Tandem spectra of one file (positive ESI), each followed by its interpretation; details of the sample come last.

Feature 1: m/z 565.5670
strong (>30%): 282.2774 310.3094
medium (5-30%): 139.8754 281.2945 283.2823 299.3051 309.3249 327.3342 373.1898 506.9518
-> Tentative composition C36H73N2O2+. This spectrum alone may not be enough to confirm it. (p = 0.83). tR 2.7 min.
Peaks:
  281.2945 = C18H37N2+
  299.3051 = C18H39N2O+
  309.3249 = C20H41N2+
  310.3094 = C20H40NO+
Possible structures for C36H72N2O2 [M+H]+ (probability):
  N-[2-(hexadecanoylamino)ethyl]octadecanamide, CCCCCCCCCCCCCCCCCC(=O)NCCNC(=O)CCCCCCCCCCCCCCC: 0.11
  CCCCCCCCCCCCCCCC(=O)NCCN(CC)C(=O)CCCCCCCCCCCCCCC (in silico): 0.05
  something else: 0.84

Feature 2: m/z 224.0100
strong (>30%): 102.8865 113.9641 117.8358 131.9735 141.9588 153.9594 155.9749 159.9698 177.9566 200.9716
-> Likely inorganic or metal-containing ion. (p = 0.80). tR 2.8 min.

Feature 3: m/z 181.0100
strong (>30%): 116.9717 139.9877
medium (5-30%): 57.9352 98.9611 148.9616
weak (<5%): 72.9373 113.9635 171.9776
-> Likely inorganic or metal-containing ion. (p = 0.80). tR 3.4 min.

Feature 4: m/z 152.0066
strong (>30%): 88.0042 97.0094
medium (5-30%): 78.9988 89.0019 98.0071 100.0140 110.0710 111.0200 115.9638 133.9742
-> No confident match or formula. tR 4.5 min.

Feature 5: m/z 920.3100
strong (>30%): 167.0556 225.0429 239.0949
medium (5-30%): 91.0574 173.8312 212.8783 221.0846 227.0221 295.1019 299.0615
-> Likely siloxane background ion. (p = 0.95). tR 5.4 min.

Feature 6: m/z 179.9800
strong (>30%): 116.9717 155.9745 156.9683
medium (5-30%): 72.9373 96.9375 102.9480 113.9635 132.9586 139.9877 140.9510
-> Likely inorganic or metal-containing ion. (p = 0.65). tR 5.9 min.

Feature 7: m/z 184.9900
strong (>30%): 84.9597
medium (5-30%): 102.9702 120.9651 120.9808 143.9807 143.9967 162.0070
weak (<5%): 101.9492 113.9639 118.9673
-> Likely inorganic or metal-containing ion. (p = 0.80). tR 6.5 min.

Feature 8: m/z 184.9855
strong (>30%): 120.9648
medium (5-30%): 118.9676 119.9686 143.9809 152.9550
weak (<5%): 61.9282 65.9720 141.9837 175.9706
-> Likely inorganic or metal-containing ion. (p = 0.80). tR 12.4 min.

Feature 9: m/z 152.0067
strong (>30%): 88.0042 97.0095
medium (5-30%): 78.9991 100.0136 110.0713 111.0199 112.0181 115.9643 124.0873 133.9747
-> Unassigned. tR 12.5 min.

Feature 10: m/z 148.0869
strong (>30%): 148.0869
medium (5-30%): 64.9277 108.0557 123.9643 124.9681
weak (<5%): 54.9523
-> Tentative composition C8H10N3+. A better scan would help confirm this. tR 12.7 min.

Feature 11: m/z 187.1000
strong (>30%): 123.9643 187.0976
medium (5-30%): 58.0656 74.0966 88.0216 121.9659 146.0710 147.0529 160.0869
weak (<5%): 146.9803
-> Unassigned. tR 13.8 min.

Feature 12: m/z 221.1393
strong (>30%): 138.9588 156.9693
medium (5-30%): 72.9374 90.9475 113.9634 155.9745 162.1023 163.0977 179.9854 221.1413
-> Likely inorganic or metal-containing ion. (p = 0.80). tR 13.9 min.

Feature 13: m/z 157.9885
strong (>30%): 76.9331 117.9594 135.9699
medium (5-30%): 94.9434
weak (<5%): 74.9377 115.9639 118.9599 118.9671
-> Likely inorganic or metal-containing ion. (p = 0.80). tR 14.0 min.

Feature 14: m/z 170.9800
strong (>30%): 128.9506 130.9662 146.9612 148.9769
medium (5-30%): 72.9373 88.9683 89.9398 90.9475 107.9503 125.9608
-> Likely inorganic or metal-containing ion. (p = 0.80). tR 14.2 min.

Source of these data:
MS platform: Q Exactive
Study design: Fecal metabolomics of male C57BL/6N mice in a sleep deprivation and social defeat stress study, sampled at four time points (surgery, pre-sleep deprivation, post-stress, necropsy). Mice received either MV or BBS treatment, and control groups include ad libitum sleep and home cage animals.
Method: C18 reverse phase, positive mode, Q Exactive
Run type: blank
Title: ONR Primary - Stool
Keywords: sleep, GNPS, ONR, Stool, Metabolomics
